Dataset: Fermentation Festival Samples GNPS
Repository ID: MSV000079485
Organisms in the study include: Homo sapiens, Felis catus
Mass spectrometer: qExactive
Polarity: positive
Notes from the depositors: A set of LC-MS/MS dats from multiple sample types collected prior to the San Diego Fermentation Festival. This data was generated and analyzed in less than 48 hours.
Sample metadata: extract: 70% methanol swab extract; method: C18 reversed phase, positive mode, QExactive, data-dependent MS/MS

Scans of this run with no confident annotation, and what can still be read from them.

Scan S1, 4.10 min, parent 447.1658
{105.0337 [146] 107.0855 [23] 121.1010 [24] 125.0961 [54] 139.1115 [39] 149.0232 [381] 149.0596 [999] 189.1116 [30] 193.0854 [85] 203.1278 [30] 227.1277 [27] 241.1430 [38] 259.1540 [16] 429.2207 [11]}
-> Low-mass fragments fit 125.0961 C8H13O+. No formula scored well. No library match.

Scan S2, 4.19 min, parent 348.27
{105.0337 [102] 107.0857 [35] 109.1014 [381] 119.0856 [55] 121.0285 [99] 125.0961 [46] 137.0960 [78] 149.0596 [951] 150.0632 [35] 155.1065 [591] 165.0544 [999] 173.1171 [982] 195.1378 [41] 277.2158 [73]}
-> Low-mass fragments fit 137.0960 C9H13O+, 119.0856 C9H11+, 109.1014 C8H13+. No formula scored well. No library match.

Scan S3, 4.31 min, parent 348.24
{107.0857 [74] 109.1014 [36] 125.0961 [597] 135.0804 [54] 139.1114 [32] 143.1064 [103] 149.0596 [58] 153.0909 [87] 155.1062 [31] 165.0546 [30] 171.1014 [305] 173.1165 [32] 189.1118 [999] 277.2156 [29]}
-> Low-mass fragments fit 143.1064 C8H15O2+, 135.0804 C9H11O+, 125.0961 C8H13O+, 107.0857 C8H11+. No formula scored well. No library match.

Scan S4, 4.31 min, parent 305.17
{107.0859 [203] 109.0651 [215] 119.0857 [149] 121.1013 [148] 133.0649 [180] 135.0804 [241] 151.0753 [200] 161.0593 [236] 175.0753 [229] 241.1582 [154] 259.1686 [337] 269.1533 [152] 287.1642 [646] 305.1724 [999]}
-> Low-mass fragments fit 135.0804 C9H11O+, 119.0857 C9H11+, 109.0651 C7H9O+, 107.0859 C8H11+. No formula scored well. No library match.

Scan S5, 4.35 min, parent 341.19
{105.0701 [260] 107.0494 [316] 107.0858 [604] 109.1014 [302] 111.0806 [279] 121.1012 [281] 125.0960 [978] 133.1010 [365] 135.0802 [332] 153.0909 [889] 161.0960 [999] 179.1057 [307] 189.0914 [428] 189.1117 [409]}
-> Low-mass fragments fit 135.0802 C9H11O+, 133.1010 C10H13+, 125.0960 C8H13O+, 111.0806 C7H11O+, 109.1014 C8H13+, 107.0858 C8H11+, 107.0494 C7H7O+, 105.0701 C8H9+. No formula scored well. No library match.

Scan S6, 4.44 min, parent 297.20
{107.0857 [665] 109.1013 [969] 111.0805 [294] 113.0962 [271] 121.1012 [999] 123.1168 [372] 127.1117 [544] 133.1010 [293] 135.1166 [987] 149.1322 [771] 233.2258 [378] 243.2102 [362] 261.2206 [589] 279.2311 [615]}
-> Low-mass fragments fit 149.1322 C11H17+, 135.1166 C10H15+, 133.1010 C10H13+, 127.1117 C8H15O+, 123.1168 C9H15+, 113.0962 C7H13O+, 111.0805 C7H11O+, 109.1013 C8H13+, 107.0857 C8H11+. No formula scored well. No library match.

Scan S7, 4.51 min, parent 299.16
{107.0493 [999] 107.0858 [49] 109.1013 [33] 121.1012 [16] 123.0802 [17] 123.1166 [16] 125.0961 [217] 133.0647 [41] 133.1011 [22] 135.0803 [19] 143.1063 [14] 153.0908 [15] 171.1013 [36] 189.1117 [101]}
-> Low-mass fragments fit 125.0961 C8H13O+, 107.0493 C7H7O+. No formula scored well. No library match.

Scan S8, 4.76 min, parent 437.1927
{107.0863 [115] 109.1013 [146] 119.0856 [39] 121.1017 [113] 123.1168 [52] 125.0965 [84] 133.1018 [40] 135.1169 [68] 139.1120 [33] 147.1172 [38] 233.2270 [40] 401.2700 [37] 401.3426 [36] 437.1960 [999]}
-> Low-mass fragments fit 147.1172 C11H15+, 139.1120 C9H15O+, 135.1169 C10H15+, 133.1018 C10H13+, 125.0965 C8H13O+, 123.1168 C9H15+, 119.0856 C9H11+, 109.1013 C8H13+. No formula scored well. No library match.

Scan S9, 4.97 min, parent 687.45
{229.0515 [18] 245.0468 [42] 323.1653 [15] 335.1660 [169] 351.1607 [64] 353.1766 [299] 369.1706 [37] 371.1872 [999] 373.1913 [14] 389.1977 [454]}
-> No formula scored well. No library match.

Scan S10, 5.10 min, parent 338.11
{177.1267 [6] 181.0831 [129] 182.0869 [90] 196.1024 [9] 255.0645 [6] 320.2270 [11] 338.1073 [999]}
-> No formula scored well. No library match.

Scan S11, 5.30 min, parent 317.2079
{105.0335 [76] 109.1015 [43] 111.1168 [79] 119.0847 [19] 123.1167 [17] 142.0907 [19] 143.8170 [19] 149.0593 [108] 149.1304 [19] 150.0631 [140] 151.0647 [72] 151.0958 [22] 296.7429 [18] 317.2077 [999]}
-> Low-mass fragments fit 123.1167 C9H15+, 119.0847 C9H11+, 111.1168 C8H15+, 109.1015 C8H13+. No formula scored well. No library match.

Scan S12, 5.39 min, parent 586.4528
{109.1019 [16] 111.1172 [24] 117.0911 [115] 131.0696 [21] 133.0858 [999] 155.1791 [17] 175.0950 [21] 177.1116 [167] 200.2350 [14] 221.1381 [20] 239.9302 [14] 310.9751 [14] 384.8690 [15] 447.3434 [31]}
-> Low-mass fragments fit 133.0858 C6H13O3+, 117.0911 C6H13O2+. No formula scored well. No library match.

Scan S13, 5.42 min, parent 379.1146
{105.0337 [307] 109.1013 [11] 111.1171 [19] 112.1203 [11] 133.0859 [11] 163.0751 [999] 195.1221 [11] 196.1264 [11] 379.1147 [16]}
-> No formula scored well. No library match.

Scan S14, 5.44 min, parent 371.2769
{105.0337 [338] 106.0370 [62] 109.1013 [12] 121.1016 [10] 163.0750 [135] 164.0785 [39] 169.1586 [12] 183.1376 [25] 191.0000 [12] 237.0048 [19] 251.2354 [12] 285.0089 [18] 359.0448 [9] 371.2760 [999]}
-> No formula scored well. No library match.

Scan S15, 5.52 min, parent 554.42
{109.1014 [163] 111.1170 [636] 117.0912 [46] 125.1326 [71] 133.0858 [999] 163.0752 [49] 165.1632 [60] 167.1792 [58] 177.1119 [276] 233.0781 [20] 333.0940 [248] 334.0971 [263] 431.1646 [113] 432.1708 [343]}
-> Low-mass fragments fit 167.1792 C12H23+, 165.1632 C12H21+, 133.0858 C6H13O3+, 125.1326 C9H17+, 111.1170 C8H15+, 109.1014 C8H13+. No formula scored well. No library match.

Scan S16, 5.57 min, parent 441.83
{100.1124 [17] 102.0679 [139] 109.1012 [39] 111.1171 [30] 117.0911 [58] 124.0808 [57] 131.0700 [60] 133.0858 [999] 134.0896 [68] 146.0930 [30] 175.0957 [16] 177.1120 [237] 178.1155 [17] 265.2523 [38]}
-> Low-mass fragments fit 133.0858 C6H13O3+, 131.0700 C6H11O3+, 117.0911 C6H13O2+. No formula scored well. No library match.

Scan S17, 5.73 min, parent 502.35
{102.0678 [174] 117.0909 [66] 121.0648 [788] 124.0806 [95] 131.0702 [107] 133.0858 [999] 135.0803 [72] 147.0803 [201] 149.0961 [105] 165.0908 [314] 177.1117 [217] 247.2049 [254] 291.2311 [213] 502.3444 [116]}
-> Low-mass fragments fit 149.0961 C10H13O+, 135.0803 C9H11O+, 133.0858 C6H13O3+, 131.0702 C6H11O3+, 121.0648 C8H9O+, 117.0909 C6H13O2+. No formula scored well. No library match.

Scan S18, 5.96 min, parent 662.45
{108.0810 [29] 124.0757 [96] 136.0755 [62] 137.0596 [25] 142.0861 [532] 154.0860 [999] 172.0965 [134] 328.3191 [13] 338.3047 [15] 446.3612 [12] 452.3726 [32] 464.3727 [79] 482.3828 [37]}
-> Low-mass fragments fit 172.0965 C8H14NO3+, 154.0860 C8H12NO2+, 142.0861 C7H12NO2+, 136.0755 C8H10NO+, 124.0757 C7H10NO+. No formula scored well. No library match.

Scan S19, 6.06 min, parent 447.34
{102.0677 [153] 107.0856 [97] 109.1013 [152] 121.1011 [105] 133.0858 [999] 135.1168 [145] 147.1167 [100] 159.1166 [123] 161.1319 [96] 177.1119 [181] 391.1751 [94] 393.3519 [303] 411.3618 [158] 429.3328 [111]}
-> Low-mass fragments fit 161.1319 C12H17+, 159.1166 C12H15+, 147.1167 C11H15+, 135.1168 C10H15+, 133.0858 C6H13O3+, 109.1013 C8H13+, 107.0856 C8H11+. No formula scored well. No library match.

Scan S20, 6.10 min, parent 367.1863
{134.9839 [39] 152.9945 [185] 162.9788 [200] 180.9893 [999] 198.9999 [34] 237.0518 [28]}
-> No formula scored well. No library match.

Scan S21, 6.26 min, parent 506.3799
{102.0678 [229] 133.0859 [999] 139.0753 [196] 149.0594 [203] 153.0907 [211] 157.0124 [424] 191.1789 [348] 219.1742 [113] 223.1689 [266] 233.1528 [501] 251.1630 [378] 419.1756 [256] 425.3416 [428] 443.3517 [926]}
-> Low-mass fragments fit 133.0859 C6H13O3+. No formula scored well. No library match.

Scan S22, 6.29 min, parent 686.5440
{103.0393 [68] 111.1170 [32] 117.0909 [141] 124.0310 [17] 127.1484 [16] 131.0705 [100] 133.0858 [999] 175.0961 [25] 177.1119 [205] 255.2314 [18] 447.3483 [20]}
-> Low-mass fragments fit 133.0858 C6H13O3+, 131.0705 C6H11O3+, 117.0909 C6H13O2+, 103.0393 C4H7O3+. No formula scored well. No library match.

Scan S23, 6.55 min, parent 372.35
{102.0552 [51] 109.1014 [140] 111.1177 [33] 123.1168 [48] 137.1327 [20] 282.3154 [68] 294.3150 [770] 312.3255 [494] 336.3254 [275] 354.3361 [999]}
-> Low-mass fragments fit 109.1014 C8H13+, 102.0552 C4H8NO2+. No formula scored well. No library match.

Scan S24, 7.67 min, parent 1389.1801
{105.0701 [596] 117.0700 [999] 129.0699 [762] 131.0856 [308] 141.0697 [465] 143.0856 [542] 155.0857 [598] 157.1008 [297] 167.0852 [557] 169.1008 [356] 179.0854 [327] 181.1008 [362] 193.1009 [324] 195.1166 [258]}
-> Low-mass fragments fit 169.1008 C13H13+, 157.1008 C12H13+, 155.0857 C12H11+, 143.0856 C11H11+, 141.0697 C11H9+, 131.0856 C10H11+, 129.0699 C10H9+, 117.0700 C9H9+, 105.0701 C8H9+. No formula scored well. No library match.

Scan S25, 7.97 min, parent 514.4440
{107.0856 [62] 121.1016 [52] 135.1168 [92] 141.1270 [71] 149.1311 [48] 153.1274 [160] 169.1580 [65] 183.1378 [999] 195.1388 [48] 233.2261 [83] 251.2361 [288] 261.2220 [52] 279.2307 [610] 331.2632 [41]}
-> Low-mass fragments fit 153.1274 C10H17O+, 141.1270 C9H17O+, 135.1168 C10H15+, 107.0856 C8H11+. No formula scored well. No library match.

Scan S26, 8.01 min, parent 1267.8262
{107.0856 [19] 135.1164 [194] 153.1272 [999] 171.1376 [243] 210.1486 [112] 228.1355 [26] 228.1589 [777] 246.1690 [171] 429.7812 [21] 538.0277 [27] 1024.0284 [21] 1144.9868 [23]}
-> Low-mass fragments fit 153.1272 C10H17O+, 135.1164 C10H15+. No formula scored well. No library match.

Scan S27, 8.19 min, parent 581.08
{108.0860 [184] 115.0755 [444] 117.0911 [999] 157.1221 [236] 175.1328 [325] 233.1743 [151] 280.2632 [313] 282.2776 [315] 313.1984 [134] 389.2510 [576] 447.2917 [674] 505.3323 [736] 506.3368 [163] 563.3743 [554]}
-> Low-mass fragments fit 157.1221 C9H17O2+, 117.0911 C6H13O2+, 115.0755 C6H11O2+. No formula scored well. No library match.

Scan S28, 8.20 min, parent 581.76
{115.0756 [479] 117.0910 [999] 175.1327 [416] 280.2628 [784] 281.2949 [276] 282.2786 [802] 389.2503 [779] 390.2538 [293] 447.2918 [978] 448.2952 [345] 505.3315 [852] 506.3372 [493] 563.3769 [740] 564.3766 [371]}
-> Low-mass fragments fit 117.0910 C6H13O2+, 115.0756 C6H11O2+. No formula scored well. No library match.

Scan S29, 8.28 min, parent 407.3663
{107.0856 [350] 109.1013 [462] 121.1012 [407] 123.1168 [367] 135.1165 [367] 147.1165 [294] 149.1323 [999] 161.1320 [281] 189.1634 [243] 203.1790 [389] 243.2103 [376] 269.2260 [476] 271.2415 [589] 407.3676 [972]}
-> Low-mass fragments fit 161.1320 C12H17+, 149.1323 C11H17+, 147.1165 C11H15+, 135.1165 C10H15+, 123.1168 C9H15+, 109.1013 C8H13+, 107.0856 C8H11+. No formula scored well. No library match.
